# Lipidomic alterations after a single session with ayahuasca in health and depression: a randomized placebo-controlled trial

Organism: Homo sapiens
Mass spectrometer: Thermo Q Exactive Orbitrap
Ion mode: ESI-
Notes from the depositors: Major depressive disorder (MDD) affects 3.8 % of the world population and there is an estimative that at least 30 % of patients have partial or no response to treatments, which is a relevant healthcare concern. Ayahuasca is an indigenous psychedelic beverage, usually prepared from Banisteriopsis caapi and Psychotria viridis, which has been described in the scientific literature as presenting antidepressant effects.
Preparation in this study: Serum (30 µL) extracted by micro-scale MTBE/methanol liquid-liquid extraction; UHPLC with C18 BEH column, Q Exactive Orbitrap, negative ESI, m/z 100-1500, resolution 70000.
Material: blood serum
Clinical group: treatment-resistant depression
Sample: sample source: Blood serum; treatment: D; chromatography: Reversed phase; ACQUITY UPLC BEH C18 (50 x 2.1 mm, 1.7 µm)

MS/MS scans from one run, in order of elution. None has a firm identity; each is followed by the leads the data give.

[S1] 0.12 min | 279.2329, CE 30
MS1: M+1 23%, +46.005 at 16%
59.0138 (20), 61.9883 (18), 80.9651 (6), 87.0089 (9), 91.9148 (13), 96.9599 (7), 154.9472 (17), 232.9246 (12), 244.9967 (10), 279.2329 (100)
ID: Ion formula probably C18H31O2-.

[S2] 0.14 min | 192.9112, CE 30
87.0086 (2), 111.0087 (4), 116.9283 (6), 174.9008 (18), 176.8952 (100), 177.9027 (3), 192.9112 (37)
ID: Likely inorganic or metal-containing ion.

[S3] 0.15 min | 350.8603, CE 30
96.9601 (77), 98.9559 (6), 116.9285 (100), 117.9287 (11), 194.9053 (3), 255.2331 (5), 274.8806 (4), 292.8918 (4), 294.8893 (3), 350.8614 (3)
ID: Likely inorganic or metal-containing ion.

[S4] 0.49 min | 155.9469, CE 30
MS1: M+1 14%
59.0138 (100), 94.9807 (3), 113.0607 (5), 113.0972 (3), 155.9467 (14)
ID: No confident match or formula.

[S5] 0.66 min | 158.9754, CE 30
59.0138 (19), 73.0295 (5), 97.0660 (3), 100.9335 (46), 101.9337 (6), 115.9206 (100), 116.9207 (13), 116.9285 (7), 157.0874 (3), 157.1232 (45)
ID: Likely inorganic or metal-containing ion.

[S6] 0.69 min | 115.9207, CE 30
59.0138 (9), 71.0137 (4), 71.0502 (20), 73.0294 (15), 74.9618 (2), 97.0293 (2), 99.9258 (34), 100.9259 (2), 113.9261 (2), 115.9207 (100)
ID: Unknown.

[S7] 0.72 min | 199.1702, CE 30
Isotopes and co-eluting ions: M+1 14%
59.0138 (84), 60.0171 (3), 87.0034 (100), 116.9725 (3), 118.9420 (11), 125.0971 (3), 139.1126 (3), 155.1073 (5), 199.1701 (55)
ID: Ion C12H23O2-, likely [M-H]- of C12H24O2; structure open.

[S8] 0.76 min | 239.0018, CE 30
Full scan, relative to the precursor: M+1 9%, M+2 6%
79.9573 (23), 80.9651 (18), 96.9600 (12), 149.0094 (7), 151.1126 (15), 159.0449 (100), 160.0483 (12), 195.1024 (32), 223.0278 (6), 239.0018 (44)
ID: Mass differences fit SO3 to 159.0449.

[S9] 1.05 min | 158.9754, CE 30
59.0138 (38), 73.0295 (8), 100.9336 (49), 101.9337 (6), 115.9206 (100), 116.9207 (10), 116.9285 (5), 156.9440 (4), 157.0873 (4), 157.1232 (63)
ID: Likely inorganic or metal-containing ion.

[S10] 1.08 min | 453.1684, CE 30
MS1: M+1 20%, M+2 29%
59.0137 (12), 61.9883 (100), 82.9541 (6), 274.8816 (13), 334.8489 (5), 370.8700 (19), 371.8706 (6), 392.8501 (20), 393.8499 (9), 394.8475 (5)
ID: Small ions: 59.0137 C2H3O2-.

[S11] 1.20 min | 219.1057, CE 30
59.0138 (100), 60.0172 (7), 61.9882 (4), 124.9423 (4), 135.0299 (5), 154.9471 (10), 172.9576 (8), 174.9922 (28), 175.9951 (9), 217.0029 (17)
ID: Small ions: 59.0138 C2H3O2-. Tentative formulas, best first: C10H19O3S-, score 0.13. The spectrum may be mixed.

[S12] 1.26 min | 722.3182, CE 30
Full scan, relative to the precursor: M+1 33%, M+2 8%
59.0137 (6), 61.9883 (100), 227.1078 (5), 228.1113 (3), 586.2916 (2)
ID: Tentative formulas, best first: C39H48NO12-, score 0.77. Assuming C39H48NO12-: assigned ions: 227.1078 C15H15O2-, 59.0137 C2H3O2-.

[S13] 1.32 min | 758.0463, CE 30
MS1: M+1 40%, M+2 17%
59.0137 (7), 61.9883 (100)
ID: Small ions: 59.0137 C2H3O2-. Tentative formulas, best first: C24H25NO25P-, score 0.29.

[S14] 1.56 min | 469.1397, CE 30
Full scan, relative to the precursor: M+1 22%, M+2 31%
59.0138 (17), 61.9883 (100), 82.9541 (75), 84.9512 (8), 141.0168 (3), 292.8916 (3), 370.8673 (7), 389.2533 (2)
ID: Small ions: 59.0138 C2H3O2-.

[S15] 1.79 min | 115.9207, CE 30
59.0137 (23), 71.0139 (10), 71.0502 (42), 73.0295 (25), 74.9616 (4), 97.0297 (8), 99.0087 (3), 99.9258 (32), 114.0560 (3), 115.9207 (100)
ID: Unassigned.

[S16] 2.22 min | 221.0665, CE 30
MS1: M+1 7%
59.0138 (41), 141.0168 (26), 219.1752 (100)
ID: Mass differences fit C6H10O5 to 59.0138. Small ions: 59.0138 C2H3O2-.

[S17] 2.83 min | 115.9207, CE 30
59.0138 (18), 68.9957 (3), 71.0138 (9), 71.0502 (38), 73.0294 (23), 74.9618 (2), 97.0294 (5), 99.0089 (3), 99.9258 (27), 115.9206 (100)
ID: No annotation.

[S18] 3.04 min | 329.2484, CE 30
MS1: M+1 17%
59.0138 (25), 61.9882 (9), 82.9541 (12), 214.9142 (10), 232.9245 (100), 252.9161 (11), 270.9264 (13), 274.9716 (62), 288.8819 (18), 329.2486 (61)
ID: Small ions: 59.0138 C2H3O2-.

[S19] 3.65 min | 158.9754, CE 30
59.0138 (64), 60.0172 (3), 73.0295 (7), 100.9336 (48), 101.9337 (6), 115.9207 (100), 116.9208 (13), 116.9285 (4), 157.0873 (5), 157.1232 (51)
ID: Likely inorganic or metal-containing ion.

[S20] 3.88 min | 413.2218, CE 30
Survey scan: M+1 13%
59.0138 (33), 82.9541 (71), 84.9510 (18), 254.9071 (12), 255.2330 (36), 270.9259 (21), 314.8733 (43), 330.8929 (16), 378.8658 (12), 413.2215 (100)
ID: Small ions: 59.0138 C2H3O2-.

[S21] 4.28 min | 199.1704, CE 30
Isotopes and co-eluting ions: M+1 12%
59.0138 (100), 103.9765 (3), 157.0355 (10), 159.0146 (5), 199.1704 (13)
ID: Ion C12H23O2-, likely [M-H]- of C12H24O2; structure open.
Peak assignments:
59.0138 C2H3O2-
199.1704 C12H23O2- precursor

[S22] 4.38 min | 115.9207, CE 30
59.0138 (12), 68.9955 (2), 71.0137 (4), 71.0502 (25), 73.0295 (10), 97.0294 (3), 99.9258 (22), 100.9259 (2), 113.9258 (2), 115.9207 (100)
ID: Not annotated.

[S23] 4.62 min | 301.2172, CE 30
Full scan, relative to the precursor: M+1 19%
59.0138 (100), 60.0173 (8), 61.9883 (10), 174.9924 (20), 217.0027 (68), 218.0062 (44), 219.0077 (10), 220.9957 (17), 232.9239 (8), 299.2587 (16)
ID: Ion formula probably C20H29O2-. Some main peaks are unassigned, so the spectrum may be mixed.

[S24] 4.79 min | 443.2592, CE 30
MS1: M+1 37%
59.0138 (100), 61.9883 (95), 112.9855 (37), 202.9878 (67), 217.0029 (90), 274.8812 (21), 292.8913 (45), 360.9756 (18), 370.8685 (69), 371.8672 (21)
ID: Small ions: 59.0138 C2H3O2-.

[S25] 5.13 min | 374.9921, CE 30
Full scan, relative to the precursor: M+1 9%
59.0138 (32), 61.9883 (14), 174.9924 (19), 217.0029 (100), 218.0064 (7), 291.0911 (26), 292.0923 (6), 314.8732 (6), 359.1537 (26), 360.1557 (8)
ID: Small ions: 59.0138 C2H3O2-. Tentative formulas, best first: C12H5F2N2O10-, score 0.11.

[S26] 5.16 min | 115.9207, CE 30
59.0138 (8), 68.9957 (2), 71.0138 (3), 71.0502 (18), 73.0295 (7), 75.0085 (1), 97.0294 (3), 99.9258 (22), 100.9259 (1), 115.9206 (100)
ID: No confident match or formula.

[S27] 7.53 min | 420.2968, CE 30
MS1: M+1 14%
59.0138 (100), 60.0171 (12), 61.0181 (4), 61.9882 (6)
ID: Ion formula probably C21H42NO7-.
Peak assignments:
59.0138 C2H3O2-

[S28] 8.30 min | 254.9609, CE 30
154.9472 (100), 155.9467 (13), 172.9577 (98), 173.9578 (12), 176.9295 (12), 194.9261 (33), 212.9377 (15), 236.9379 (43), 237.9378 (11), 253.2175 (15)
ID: Likely inorganic or metal-containing ion. The spectrum may be mixed.

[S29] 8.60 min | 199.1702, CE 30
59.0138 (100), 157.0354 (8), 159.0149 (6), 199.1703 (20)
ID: Ion C12H23O2-, likely [M-H]- of C12H24O2; structure open.
Peak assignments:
59.0138 C2H3O2-
199.1703 C12H23O2- precursor

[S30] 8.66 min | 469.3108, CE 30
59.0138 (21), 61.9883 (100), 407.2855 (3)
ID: Small ions: 59.0138 C2H3O2-. Tentative formulas, best first: C25H45N2O4S-, score 0.42. The spectrum may be mixed.
